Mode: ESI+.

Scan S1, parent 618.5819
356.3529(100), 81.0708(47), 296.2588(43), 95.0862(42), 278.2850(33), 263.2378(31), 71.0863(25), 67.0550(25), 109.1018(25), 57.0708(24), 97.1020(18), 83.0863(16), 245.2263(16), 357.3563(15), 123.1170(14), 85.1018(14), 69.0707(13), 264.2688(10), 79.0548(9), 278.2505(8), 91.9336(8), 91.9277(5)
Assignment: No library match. Formula candidates: C40H76NO3+ 0.81. Assuming C40H76NO3+: fragments: 356.3529 C22H46NO2+, 296.2588 C18H34NO2+, 278.2850 C19H36N+, 278.2505 C18H32NO+, 264.2688 C18H34N+, 263.2378 C18H31O+, 245.2263 C18H29+, 123.1170 C9H15+, 109.1018 C8H13+, 97.1020 C7H13+, 95.0862 C7H11+, 85.1018 C6H13+, 83.0863 C6H11+, 81.0708 C6H9+, 79.0548 C6H7+, 71.0863 C5H11+, 69.0707 C5H9+, 67.0550 C5H7+, 57.0708 C4H9+. It comes off at 14.7 min.

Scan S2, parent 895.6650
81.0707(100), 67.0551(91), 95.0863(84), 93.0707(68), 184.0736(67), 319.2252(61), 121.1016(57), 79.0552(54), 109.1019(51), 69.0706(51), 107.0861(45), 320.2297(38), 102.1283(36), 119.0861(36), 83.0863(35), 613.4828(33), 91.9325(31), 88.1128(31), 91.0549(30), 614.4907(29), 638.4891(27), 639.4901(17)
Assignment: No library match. Formula: undetermined. Small ions: 121.1016 C9H13+, 119.0861 C9H11+, 109.1019 C8H13+, 107.0861 C8H11+, 102.1283 C6H16N+, 95.0863 C7H11+, 93.0707 C7H9+, 91.0549 C7H7+, 88.1128 C5H14N+, 83.0863 C6H11+, 81.0707 C6H9+, 79.0552 C6H7+, 69.0706 C5H9+, 67.0551 C5H7+. It comes off at 15.1 min.

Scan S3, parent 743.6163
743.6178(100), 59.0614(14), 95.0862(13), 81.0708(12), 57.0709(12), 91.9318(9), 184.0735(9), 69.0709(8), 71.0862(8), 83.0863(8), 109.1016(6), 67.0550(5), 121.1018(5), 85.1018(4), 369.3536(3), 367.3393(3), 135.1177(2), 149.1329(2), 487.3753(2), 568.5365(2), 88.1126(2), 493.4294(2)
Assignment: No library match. Formula candidates: C42H83N2O8+ 0.15. Small ions: 149.1329 C11H17+, 135.1177 C10H15+, 121.1018 C9H13+, 109.1016 C8H13+, 95.0862 C7H11+, 88.1126 C5H14N+, 85.1018 C6H13+, 83.0863 C6H11+, 81.0708 C6H9+, 71.0862 C5H11+, 69.0709 C5H9+, 67.0550 C5H7+, 59.0614 C2H7N2+, 57.0709 C4H9+. It comes off at 15.4 min.

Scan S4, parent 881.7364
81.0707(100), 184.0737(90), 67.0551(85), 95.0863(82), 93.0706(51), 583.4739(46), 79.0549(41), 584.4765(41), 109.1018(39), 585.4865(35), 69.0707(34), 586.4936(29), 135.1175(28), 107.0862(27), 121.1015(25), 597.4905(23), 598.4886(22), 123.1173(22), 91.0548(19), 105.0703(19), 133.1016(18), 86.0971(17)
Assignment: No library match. Formula: undetermined. Small ions: 135.1175 C10H15+, 133.1016 C10H13+, 123.1173 C9H15+, 121.1015 C9H13+, 109.1018 C8H13+, 107.0862 C8H11+, 105.0703 C8H9+, 95.0863 C7H11+, 93.0706 C7H9+, 91.0548 C7H7+, 86.0971 C5H12N+, 81.0707 C6H9+, 79.0549 C6H7+, 69.0707 C5H9+, 67.0551 C5H7+. It comes off at 15.4 min.

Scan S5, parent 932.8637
575.5042(100) = C37H67O4+, 635.5989(98) = C41H79O4+, 659.5991(97) = C43H79O4+, 95.0862(94) = C7H11+, 81.0707(90) = C6H9+, 67.0551(67) = C5H7+, 603.5364(64) = C39H71O4+, 71.0864(54) = C5H11+, 109.1019(52) = C8H13+, 633.5838(46) = C41H77O4+, 83.0863(43) = C6H11+, 631.5679(37) = C41H75O4+, 69.0708(37) = C5H9+, 85.1019(34) = C6H13+, 660.6006(33), 97.1019(30) = C7H13+, 576.5080(28), 123.1173(28) = C9H15+, 636.6029(25), 121.1016(23) = C9H13+, 93.0707(19) = C7H9+, 263.2369(18) = C18H31O+
Assignment: Composition C59H114NO6+; not identified further. Likely class: Glycerolipids. This scan alone may not settle the call. Estimated probability 0.97. It comes off at 17.5 min.

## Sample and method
Organism: Homo sapiens
Acquired on: Q-Exactive
Preparation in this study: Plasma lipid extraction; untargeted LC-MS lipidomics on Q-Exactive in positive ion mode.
Method: positive mode LC-MS, Q-Exactive
Material: plasma
Clinical group: early-stage lung cancer
Title: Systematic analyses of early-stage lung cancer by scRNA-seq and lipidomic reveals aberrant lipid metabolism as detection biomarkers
